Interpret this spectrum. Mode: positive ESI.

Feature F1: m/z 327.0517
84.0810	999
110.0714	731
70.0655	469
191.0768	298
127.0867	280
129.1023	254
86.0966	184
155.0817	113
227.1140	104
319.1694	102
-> Low-mass fragments fit 110.0714 C5H8N3+, 86.0966 C5H12N+, 84.0810 C5H10N+, 70.0655 C4H8N+. Commonly read as 110.0714 (histidine immonium), 86.0966 (leucine or isoleucine immonium), 84.0810 (lysine or pipecolate immonium), though other structures fit. Observed at 38 s.

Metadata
MS platform: Q Exactive
Preparation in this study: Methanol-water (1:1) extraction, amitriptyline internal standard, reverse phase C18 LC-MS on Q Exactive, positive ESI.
Run details: method: C18 reverse phase, positive ESI, Q Exactive; run type: medium control; extract: methanol-water (1:1); setting: anaerobic; treatment: IQ; time: 6 h; medium: diluted BHI
Title: Bacteroides thetaiotaomicron
